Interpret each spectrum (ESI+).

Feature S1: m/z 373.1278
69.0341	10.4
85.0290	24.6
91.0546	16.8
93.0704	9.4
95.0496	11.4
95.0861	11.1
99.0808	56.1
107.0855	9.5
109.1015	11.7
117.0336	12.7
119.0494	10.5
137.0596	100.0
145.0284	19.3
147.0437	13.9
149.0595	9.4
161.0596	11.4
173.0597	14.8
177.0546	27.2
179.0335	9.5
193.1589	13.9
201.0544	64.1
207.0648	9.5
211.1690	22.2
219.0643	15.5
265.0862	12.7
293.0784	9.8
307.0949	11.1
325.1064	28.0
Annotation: Formula candidates: C20H21O7+ (score 0.84, explains 87%). If right, neutral C20H20O7, [M+H]+. Under C20H21O7+: fragments: 325.1064 C19H17O5+, 265.0862 C17H13O3+, 207.0648 C11H11O4+, 201.0544 C12H9O3+, 179.0335 C9H7O4+, 177.0546 C10H9O3+, 173.0597 C11H9O2+, 161.0596 C10H9O2+, 149.0595 C9H9O2+, 147.0437 C9H7O2+, 145.0284 C9H5O2+, 137.0596 C8H9O2+, 119.0494 C8H7O+, 117.0336 C8H5O+, 109.1015 C8H13+, 107.0855 C8H11+, 99.0808 C6H11O+, 95.0861 C7H11+, 95.0496 C6H7O+, 93.0704 C7H9+, 91.0546 C7H7+, 85.0290 C4H5O2+, 69.0341 C4H5O+. Collision energy 27.5.

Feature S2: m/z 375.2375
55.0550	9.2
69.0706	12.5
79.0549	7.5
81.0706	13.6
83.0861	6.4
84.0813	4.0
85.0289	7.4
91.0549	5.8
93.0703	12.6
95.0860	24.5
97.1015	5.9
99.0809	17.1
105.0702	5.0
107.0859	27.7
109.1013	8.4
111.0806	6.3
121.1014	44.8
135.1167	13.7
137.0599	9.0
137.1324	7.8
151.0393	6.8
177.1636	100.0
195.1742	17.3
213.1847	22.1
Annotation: Tentatively Tsangane L 3-glucoside, CC1=C(CCC(C)O)C(C)(C)CC(OC2OC(CO)C(O)C(O)C2O)C1 or a related isomer (C19H34O7, [M+H]+). Collision energy 27.5.
Peak assignments: 213.1847 = C13H25O2+ (C6H10O5 lost); 195.1742 = C13H23O+ (C6H12O6 lost); 177.1636 = C13H21+ (C6H14O7 lost); 151.0393 = C8H7O3+; 137.1324 = C10H17+; 137.0599 = C8H9O2+; 135.1167 = C10H15+; 121.1014 = C9H13+; 111.0806 = C7H11O+; 109.1013 = C8H13+; 107.0859 = C8H11+; 105.0702 = C8H9+; 99.0809 = C6H11O+; 97.1015 = C7H13+; 95.0860 = C7H11+; 93.0703 = C7H9+; 91.0549 = C7H7+; 85.0289 = C4H5O2+; 83.0861 = C6H11+; 81.0706 = C6H9+; 79.0549 = C6H7+; 69.0706 = C5H9+; 55.0550 = C4H7+
Structure candidates for C19H34O7 [M+H]+, most likely first: 0.32 Tsangane L 3-glucoside, CC1=C(CCC(C)O)C(C)(C)CC(OC2OC(CO)C(O)C(O)C2O)C1; 0.12 CC1=C(CCC(C)OC2OC(CO)C(O)C(O)C2O)C(C)(C)CC(O)C1; 0.56 none of these

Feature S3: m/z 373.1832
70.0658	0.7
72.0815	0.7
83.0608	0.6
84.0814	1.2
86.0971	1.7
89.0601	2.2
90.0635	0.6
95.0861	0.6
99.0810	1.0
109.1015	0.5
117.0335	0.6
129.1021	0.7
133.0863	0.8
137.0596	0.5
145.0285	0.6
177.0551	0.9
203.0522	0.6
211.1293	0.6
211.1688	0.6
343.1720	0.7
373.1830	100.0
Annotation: Mass differences fit CH2O to 343.1720. Low-mass fragments fit 133.0863 C6H13O3+, 109.1015 C8H13+, 99.0810 C6H11O+, 95.0861 C7H11+, 89.0601 C4H9O2+, 86.0971 C5H12N+, 84.0814 C5H10N+, 83.0608 C4H7N2+, 72.0815 C4H10N+, 70.0658 C4H8N+. Commonly read as 133.0863 (polyethylene glycol unit), 89.0601 (polyethylene glycol unit), 86.0971 (leucine or isoleucine immonium), though other structures fit. Formula candidates: C14H25N6O6+ (score 0.19, explains 96%). Collision energy 27.5.

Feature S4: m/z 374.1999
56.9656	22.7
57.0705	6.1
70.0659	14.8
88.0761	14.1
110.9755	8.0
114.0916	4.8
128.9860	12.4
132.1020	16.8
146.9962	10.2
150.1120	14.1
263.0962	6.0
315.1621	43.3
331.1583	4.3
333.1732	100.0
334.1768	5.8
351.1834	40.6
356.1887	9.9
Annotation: Low-mass fragments fit 150.1120 C6H16NO3+, 132.1020 C6H14NO2+, 88.0761 C4H10NO+, 70.0659 C4H8N+, 57.0705 C4H9+. Collision energy 27.5.

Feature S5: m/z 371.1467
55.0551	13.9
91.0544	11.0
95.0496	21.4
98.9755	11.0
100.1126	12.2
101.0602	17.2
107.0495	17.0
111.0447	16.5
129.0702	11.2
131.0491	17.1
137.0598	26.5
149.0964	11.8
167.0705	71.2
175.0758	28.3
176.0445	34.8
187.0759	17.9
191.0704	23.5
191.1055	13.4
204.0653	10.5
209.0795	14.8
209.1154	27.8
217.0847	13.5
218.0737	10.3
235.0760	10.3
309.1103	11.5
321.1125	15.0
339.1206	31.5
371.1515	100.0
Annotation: Mass differences fit CH4O to 339.1206. Low-mass fragments fit 149.0964 C10H13O+, 129.0702 C10H9+, 111.0447 C6H7O2+, 107.0495 C7H7O+, 101.0602 C5H9O2+, 100.1126 C6H14N+, 95.0496 C6H7O+, 91.0544 C7H7+. Commonly read as 91.0544 (benzyl or tropylium), though other structures fit. Collision energy 27.5.

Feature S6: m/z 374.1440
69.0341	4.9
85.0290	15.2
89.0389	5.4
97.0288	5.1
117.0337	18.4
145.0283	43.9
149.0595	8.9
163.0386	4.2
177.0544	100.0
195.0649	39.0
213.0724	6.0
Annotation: Tentatively COc1cc(C=CC(=O)O)ccc1OC1OC(CO)C(O)C(O)C1O or a related isomer (C16H20O9, [M+NH4]+). Collision energy 27.5.
Peak assignments: 195.0649 = C10H11O4+ (C6H13NO5 lost); 177.0544 = C10H9O3+ (C6H15NO6 lost); 163.0386 = C9H7O3+; 149.0595 = C9H9O2+; 145.0283 = C9H5O2+; 117.0337 = C8H5O+; 97.0288 = C5H5O2+; 89.0389 = C7H5+; 85.0290 = C4H5O2+; 69.0341 = C4H5O+
Structure candidates for C16H20O9 [M+NH4]+, most likely first: 0.61 COc1cc(C=CC(=O)O)ccc1OC1OC(CO)C(O)C(O)C1O; 0.12 Feruloyl Hexoside, COc1cc(C=CC(=O)OC2OC(CO)C(O)C(O)C2O)ccc1O; 0.27 none of these

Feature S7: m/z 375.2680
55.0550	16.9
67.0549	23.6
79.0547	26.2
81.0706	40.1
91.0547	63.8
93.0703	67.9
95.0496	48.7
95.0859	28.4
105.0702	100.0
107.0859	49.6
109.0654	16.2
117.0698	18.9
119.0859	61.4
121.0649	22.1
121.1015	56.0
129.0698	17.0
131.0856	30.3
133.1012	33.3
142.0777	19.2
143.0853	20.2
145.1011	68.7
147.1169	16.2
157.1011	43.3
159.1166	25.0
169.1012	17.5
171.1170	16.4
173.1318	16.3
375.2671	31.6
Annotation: Ion formula probably C27H35O+. Collision energy 27.5.
Peak assignments: 375.2671 = C27H35O+ (precursor); 173.1318 = C13H17+; 171.1170 = C13H15+; 169.1012 = C13H13+; 159.1166 = C12H15+; 157.1011 = C12H13+; 147.1169 = C11H15+; 145.1011 = C11H13+; 143.0853 = C11H11+; 142.0777 = C11H10+•; 133.1012 = C10H13+; 131.0856 = C10H11+; 129.0698 = C10H9+; 121.1015 = C9H13+; 121.0649 = C8H9O+; 119.0859 = C9H11+; 117.0698 = C9H9+; 109.0654 = C7H9O+; 107.0859 = C8H11+; 105.0702 = C8H9+; 95.0859 = C7H11+; 95.0496 = C6H7O+; 93.0703 = C7H9+; 91.0547 = C7H7+; 81.0706 = C6H9+; 79.0547 = C6H7+; 67.0549 = C5H7+; 55.0550 = C4H7+
Structure candidates, most likely first: 0.13 3-hydroxy-10'-apo-alpha-carotenal, CC(C=CC=O)=CC=CC=C(C)C=CC=C(C)C=CC1C(C)=CC(O)CC1(C)C as [M+H-H2O]+; 0.09 CC(C=CC=O)=CC=CC=C(C)C=CC=C(C)C=CC1C(C)=CC=CC1(C)C as [M+H]+ (in silico); 0.78 none of these

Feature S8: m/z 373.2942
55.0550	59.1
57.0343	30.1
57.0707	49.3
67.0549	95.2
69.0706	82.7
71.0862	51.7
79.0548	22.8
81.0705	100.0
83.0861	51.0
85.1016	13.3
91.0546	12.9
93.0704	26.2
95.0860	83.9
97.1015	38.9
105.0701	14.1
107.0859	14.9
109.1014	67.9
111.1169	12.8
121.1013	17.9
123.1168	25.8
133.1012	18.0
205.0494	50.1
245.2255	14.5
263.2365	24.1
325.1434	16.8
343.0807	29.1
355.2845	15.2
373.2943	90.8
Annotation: A weak lead: MG 18:1;O, C21H40O5, [M+H]+. Collision energy 27.5.
Peak assignments: 373.2943 = C21H41O5+ (precursor); 355.2845 = C21H39O4+ (H2O lost); 263.2365 = C18H31O+ (C3H10O4 lost); 133.1012 = C10H13+; 123.1168 = C9H15+; 121.1013 = C9H13+; 111.1169 = C8H15+; 109.1014 = C8H13+; 107.0859 = C8H11+; 105.0701 = C8H9+; 97.1015 = C7H13+; 95.0860 = C7H11+; 93.0704 = C7H9+; 91.0546 = C7H7+; 85.1016 = C6H13+; 83.0861 = C6H11+; 81.0705 = C6H9+; 79.0548 = C6H7+; 71.0862 = C5H11+; 69.0706 = C5H9+; 67.0549 = C5H7+; 57.0707 = C4H9+; 57.0343 = C3H5O+; 55.0550 = C4H7+

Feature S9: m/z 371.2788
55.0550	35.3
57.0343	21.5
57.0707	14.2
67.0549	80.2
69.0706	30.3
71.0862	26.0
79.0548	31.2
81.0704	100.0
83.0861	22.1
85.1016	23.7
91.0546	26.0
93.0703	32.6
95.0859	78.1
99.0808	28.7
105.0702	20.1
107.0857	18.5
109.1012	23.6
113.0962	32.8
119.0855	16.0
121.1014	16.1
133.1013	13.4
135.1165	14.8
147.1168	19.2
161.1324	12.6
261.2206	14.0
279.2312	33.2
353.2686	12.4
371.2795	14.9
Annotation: C21H39O5+; most likely C21H38O5 as [M+H]+. No structure assigned. Collision energy 27.5.
Peak assignments: 371.2795 = C21H39O5+ (precursor); 353.2686 = C21H37O4+ (H2O lost); 279.2312 = C18H31O2+ (C3H8O3 lost); 261.2206 = C18H29O+ (C3H10O4 lost); 161.1324 = C12H17+; 147.1168 = C11H15+; 135.1165 = C10H15+; 133.1013 = C10H13+; 121.1014 = C9H13+; 119.0855 = C9H11+; 113.0962 = C7H13O+; 109.1012 = C8H13+; 107.0857 = C8H11+; 105.0702 = C8H9+; 99.0808 = C6H11O+; 95.0859 = C7H11+; 93.0703 = C7H9+; 91.0546 = C7H7+; 85.1016 = C6H13+; 83.0861 = C6H11+; 81.0704 = C6H9+; 79.0548 = C6H7+; 71.0862 = C5H11+; 69.0706 = C5H9+; 67.0549 = C5H7+; 57.0707 = C4H9+; 57.0343 = C3H5O+; 55.0550 = C4H7+

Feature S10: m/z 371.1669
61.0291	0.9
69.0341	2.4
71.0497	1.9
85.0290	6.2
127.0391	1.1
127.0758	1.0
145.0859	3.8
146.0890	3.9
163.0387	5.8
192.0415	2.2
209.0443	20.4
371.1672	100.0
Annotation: Low-mass fragments fit 127.0391 C6H7O3+, 85.0290 C4H5O2+, 71.0497 C4H7O+, 69.0341 C4H5O+. Collision energy 27.5.

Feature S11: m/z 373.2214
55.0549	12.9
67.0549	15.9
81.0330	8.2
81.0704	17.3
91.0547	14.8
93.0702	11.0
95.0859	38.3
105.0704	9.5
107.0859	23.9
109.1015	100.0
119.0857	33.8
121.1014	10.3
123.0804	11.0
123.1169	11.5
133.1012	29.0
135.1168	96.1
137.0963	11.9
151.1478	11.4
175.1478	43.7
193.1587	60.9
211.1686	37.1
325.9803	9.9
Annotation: C19H33O7+; most likely C19H32O7 as [M+H]+. No structure assigned. Collision energy 27.5.
Peak assignments: 211.1686 = C13H23O2+ (C6H10O5 lost); 193.1587 = C13H21O+ (C6H12O6 lost); 175.1478 = C13H19+ (C6H14O7 lost); 151.1478 = C11H19+; 137.0963 = C9H13O+; 135.1168 = C10H15+; 133.1012 = C10H13+; 123.1169 = C9H15+; 123.0804 = C8H11O+; 121.1014 = C9H13+; 119.0857 = C9H11+; 109.1015 = C8H13+; 107.0859 = C8H11+; 105.0704 = C8H9+; 95.0859 = C7H11+; 93.0702 = C7H9+; 91.0547 = C7H7+; 81.0704 = C6H9+; 81.0330 = C5H5O+; 67.0549 = C5H7+; 55.0549 = C4H7+
Structure candidates for C19H32O7 [M+H]+, most likely first: 0.12 CC1=CC(=O)CC(C)(C)C1CCC(C)OC1OC(CO)C(O)C(O)C1O; 0.88 none of these

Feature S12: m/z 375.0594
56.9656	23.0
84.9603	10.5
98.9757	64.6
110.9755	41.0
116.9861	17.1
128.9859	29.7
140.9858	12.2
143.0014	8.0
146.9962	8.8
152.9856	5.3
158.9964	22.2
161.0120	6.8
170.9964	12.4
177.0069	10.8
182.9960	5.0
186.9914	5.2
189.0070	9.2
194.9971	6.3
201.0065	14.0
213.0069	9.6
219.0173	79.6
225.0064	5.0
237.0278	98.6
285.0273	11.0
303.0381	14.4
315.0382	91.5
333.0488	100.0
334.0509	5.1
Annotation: Reads as calcium adduct ion (CaC13H19O10+). Collision energy 27.5.

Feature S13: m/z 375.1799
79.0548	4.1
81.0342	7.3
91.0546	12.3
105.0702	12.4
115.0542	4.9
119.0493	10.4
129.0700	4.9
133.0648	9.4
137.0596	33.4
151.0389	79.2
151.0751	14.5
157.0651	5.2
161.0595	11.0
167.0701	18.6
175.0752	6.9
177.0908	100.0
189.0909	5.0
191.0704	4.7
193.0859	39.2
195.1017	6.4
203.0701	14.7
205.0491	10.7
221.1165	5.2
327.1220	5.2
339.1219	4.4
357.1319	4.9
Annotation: C21H27O6+; most likely C21H26O6 as [M+H]+. No structure assigned. Collision energy 27.5.
Peak assignments: 327.1220 = C19H19O5+ (C2H8O lost); 221.1165 = C13H17O3+ (C8H10O3 lost); 205.0491 = C11H9O4+ (C10H18O2 lost); 203.0701 = C12H11O3+ (C9H16O3 lost); 195.1017 = C11H15O3+ (C10H12O3 lost); 193.0859 = C11H13O3+ (C10H14O3 lost); 191.0704 = C11H11O3+ (C10H16O3 lost); 189.0909 = C12H13O2+ (C9H14O4 lost); 177.0908 = C11H13O2+ (C10H14O4 lost); 175.0752 = C11H11O2+; 167.0701 = C9H11O3+; 161.0595 = C10H9O2+; 157.0651 = C11H9O+; 151.0751 = C9H11O2+; 151.0389 = C8H7O3+; 137.0596 = C8H9O2+; 133.0648 = C9H9O+; 129.0700 = C10H9+; 119.0493 = C8H7O+; 115.0542 = C9H7+; 105.0702 = C8H9+; 91.0546 = C7H7+; 81.0342 = C5H5O+; 79.0548 = C6H7+

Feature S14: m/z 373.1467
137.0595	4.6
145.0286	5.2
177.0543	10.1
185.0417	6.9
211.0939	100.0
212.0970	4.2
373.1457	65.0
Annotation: Mass differences fit C6H10O5 to 211.0939. Formula candidates: C13H29N2O6S2+ (score 0.12, explains 100%). Collision energy 27.5.

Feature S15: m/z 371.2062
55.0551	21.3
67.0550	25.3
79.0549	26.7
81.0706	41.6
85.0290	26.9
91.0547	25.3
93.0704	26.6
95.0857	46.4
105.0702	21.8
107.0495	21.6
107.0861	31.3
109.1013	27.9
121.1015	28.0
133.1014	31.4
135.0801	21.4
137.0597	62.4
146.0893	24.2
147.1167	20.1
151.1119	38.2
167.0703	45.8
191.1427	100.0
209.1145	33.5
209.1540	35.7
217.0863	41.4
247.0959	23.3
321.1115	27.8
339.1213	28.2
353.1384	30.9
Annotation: C19H31O7+; most likely C19H30O7 as [M+H]+. No structure assigned. Collision energy 27.5.
Peak assignments: 209.1540 = C13H21O2+ (C6H10O5 lost); 191.1427 = C13H19O+ (C6H12O6 lost); 167.0703 = C9H11O3+; 151.1119 = C10H15O+; 147.1167 = C11H15+; 137.0597 = C8H9O2+; 135.0801 = C9H11O+; 133.1014 = C10H13+; 121.1015 = C9H13+; 109.1013 = C8H13+; 107.0861 = C8H11+; 107.0495 = C7H7O+; 105.0702 = C8H9+; 95.0857 = C7H11+; 93.0704 = C7H9+; 91.0547 = C7H7+; 85.0290 = C4H5O2+; 81.0706 = C6H9+; 79.0549 = C6H7+; 67.0550 = C5H7+; 55.0551 = C4H7+

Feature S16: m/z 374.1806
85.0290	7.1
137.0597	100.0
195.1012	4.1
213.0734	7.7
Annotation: Tentatively Zingerone I(2)-glucopyranoside, COc1cc(CCC(C)=O)ccc1OC1OC(CO)C(O)C(O)C1O or a related isomer (C17H24O8, [M+NH4]+). Class: Organooxygen compounds. Collision energy 27.5.
Peak assignments: 195.1012 = C11H15O3+ (C6H13NO5 lost); 137.0597 = C8H9O2+; 85.0290 = C4H5O2+
Structure candidates for C17H24O8 [M+NH4]+, most likely first: 0.68 Zingerone I(2)-glucopyranoside, COc1cc(CCC(C)=O)ccc1OC1OC(CO)C(O)C(O)C1O; 0.32 none of these

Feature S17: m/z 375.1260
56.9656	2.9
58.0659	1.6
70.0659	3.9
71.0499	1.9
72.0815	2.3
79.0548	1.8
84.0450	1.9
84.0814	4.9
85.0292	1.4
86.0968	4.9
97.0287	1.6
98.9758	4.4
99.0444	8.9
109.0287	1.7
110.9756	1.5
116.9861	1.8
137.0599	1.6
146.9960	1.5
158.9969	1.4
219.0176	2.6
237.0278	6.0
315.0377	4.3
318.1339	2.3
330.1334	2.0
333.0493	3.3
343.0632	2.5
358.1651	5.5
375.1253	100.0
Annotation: Low-mass fragments fit 109.0287 C6H5O2+, 99.0444 C5H7O2+, 97.0287 C5H5O2+, 86.0968 C5H12N+, 85.0292 C4H5O2+, 84.0814 C5H10N+, 84.0450 C4H6NO+, 79.0548 C6H7+, 72.0815 C4H10N+, 71.0499 C4H7O+, 70.0659 C4H8N+, 58.0659 C3H8N+. Commonly read as 86.0968 (leucine or isoleucine immonium), 84.0814 (lysine or pipecolate immonium), 84.0450 (glutamate or glutamine fragment), though other structures fit. Collision energy 27.5.

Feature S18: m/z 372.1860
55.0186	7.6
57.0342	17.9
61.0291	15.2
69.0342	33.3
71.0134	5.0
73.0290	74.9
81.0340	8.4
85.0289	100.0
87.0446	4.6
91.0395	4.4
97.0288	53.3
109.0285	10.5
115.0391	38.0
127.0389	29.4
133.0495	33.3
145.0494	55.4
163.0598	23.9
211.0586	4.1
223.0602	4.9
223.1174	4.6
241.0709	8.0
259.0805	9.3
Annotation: Tentatively CCCOC1OC(COC2OCC(O)C(O)C2O)C(O)C(O)C1O or a related isomer (C14H26O10, [M+NH4]+). Collision energy 27.5.
Peak assignments: 259.0805 = C11H15O7+ (C3H15NO3 lost); 241.0709 = C11H13O6+ (C3H17NO4 lost); 223.1174 = C9H19O6+ (C5H11NO4 lost); 163.0598 = C6H11O5+; 145.0494 = C6H9O4+; 133.0495 = C5H9O4+; 127.0389 = C6H7O3+; 115.0391 = C5H7O3+; 109.0285 = C6H5O2+; 97.0288 = C5H5O2+; 91.0395 = C3H7O3+; 87.0446 = C4H7O2+; 85.0289 = C4H5O2+; 81.0340 = C5H5O+; 73.0290 = C3H5O2+; 71.0134 = C3H3O2+; 69.0342 = C4H5O+; 61.0291 = C2H5O2+; 57.0342 = C3H5O+; 55.0186 = C3H3O+
Structure candidates for C14H26O10 [M+NH4]+, most likely first: 0.25 CCCOC1OC(COC2OCC(O)C(O)C2O)C(O)C(O)C1O; 0.04 CC(C)OC1OC(COC2OCC(O)C(O)C2O)C(O)C(O)C1O; 0.71 none of these

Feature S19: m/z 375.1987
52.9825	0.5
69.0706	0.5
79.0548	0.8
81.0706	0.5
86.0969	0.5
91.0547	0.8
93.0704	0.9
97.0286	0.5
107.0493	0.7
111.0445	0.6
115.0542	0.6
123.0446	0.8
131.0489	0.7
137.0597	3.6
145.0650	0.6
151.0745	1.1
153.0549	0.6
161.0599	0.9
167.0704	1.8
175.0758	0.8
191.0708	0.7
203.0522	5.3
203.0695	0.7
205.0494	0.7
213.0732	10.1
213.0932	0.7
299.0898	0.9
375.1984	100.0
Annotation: Ion formula probably C16H32NaO8+. Collision energy 27.5.
Peak assignments: 375.1984 = C16H32NaO8+ (precursor); 213.0732 = C8H14NaO5+ (C8H18O3 lost); 203.0522 = C6H12NaO6+ (C10H20O2 lost); 191.0708 = C11H11O3+ (C5H21NaO5 lost); 175.0758 = C11H11O2+; 167.0704 = C9H11O3+; 161.0599 = C10H9O2+; 153.0549 = C8H9O3+; 151.0745 = C9H11O2+; 145.0650 = C10H9O+; 137.0597 = C8H9O2+; 131.0489 = C9H7O+; 123.0446 = C7H7O2+; 115.0542 = C9H7+; 111.0445 = C6H7O2+; 107.0493 = C7H7O+; 97.0286 = C5H5O2+; 93.0704 = C7H9+; 91.0547 = C7H7+; 81.0706 = C6H9+; 79.0548 = C6H7+; 69.0706 = C5H9+

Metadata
Source given for the study: Clematis chinensis
Instrument: Q Exactive
Data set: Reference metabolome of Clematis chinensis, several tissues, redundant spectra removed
